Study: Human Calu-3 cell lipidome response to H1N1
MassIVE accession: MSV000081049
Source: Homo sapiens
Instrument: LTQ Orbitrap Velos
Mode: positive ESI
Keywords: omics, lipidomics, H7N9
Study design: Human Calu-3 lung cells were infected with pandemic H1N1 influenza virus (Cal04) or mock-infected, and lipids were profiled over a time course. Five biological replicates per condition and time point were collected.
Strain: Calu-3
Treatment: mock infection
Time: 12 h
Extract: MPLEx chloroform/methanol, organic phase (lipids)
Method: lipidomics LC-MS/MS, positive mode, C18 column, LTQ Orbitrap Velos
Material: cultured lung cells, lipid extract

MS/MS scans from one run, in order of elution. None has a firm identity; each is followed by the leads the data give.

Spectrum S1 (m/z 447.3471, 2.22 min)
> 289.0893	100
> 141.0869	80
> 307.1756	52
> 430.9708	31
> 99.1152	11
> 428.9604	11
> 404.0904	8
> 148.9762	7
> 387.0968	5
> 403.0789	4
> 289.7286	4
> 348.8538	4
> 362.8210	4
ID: Tentative composition C28H47O4+. Some main peaks are unassigned, so the spectrum may be mixed.

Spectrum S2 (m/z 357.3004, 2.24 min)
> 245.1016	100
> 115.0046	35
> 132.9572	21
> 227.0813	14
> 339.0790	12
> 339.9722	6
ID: Ion formula C21H41O4+; adduct and structure open. A better scan would help confirm this. Some main peaks are unassigned, so the spectrum may be mixed.

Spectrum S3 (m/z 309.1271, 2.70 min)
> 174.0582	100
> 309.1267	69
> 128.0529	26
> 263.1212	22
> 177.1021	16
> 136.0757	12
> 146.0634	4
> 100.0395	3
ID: [M+H]+ of C15H20N2O3S, probably benzylpenilloic acid, CC1(C)SC(CNC(=O)Cc2ccccc2)NC1C(=O)O. Class: Carboxylic acids and derivatives. Confidence 0.78.
Peaks: 128.0529 C6H10NS+ (loss of C9H11NO3); 136.0757 C8H10NO+ (piece *NC(=O)Cc1ccccc1); 146.0634 C6H12NOS+ (loss of C9H9NO2); 174.0582 C7H12NO2S+ (piece *CC1NC(C(=O)O)C(C)(C)S1); 177.1021 C10H13N2O+ (loss of C5H8O2S); 263.1212 C14H19N2OS+ (loss of CH2O2); 309.1267 C15H21N2O3S+ (precursor)
Structure candidates for C15H20N2O3S [M+H]+, most likely first: benzylpenilloic acid, CC1(C)SC(CNC(=O)Cc2ccccc2)NC1C(=O)O 78%; none of these 22%
